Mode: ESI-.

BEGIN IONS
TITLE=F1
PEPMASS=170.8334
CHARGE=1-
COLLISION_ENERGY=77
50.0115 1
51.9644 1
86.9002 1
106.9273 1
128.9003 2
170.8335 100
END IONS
Reads as inorganic or metal-containing ion. Confidence 0.65. Observed at 7.4 min.

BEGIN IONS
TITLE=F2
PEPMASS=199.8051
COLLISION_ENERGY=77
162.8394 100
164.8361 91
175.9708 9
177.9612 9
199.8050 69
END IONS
Reads as inorganic or metal-containing ion. This scan alone may not settle the call. Confidence 0.76. Observed at 7.4 min.

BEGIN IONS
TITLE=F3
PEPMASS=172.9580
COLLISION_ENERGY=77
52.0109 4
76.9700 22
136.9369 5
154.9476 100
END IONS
Reads as inorganic or metal-containing ion. This scan alone may not settle the call. Confidence 0.78. The spectrum may be mixed. Observed at 7.4 min.

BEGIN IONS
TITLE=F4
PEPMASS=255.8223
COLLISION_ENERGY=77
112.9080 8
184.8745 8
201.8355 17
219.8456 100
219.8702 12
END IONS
Reads as inorganic or metal-containing ion. Confidence 0.80. Observed at 7.4 min.

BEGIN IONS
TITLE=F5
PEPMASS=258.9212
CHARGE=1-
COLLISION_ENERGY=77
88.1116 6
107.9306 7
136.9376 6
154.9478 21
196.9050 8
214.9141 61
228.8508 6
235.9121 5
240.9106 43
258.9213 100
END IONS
Reads as inorganic or metal-containing ion. Confidence 0.80. Observed at 7.4 min.

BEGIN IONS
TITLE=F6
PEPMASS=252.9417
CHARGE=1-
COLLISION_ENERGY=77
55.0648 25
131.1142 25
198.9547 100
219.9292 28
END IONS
Reads as inorganic or metal-containing ion. Confidence 0.65. The spectrum may be mixed. Observed at 7.4 min.

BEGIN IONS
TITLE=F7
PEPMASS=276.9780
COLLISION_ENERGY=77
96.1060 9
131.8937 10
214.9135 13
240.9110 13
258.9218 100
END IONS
Reads as inorganic or metal-containing ion. Confidence 0.80. Observed at 7.4 min.

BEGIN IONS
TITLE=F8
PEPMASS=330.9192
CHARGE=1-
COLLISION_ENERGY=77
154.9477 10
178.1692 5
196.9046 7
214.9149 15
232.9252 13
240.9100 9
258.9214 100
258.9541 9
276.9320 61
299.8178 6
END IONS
Reads as inorganic or metal-containing ion. Confidence 0.80. Observed at 7.4 min.

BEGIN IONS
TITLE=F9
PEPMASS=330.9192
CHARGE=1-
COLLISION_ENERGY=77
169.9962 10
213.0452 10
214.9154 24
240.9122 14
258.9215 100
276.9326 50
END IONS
Reads as inorganic or metal-containing ion. Confidence 0.80. Observed at 7.4 min.

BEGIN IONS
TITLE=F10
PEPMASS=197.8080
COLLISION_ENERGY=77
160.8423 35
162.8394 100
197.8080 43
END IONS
Reads as inorganic or metal-containing ion. This scan alone may not settle the call. Confidence 0.78. Observed at 7.4 min.

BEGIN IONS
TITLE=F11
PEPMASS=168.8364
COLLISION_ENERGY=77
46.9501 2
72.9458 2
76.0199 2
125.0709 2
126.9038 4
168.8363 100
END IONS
Reads as inorganic or metal-containing ion. Confidence 0.65. Observed at 7.4 min.

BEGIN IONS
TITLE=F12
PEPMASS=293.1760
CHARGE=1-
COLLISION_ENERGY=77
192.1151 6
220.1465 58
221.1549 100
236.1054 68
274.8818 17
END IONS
Candidate ion formulas, none certain: C17H25O4- (score 0.89, explains 80%). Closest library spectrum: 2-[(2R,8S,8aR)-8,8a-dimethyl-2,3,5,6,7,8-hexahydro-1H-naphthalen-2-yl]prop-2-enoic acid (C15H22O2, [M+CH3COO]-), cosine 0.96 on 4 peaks; too weak to name it. Observed at 7.4 min.

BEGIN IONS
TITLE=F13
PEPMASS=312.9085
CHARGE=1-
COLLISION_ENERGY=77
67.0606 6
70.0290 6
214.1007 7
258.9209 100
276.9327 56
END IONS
Reads as inorganic or metal-containing ion. Confidence 0.65. Observed at 7.4 min.

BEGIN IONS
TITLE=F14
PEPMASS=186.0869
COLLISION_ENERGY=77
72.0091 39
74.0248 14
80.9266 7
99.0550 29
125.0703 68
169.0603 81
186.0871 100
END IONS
Losses from the precursor: NH3 to 169.0603. Observed at 7.4 min.

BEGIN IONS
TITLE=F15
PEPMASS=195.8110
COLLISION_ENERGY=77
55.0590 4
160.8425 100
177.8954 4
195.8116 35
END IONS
Reads as inorganic or metal-containing ion. This scan alone may not settle the call. Confidence 0.77. Observed at 7.4 min.

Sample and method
Sample origin: Escherichia coli
Acquired on: Thermo Orbitrap Exploris 240
Time: 4 h
Dose: 4x MIC
Strain: clinical isolate
Material: bacterial cell pellet
Study: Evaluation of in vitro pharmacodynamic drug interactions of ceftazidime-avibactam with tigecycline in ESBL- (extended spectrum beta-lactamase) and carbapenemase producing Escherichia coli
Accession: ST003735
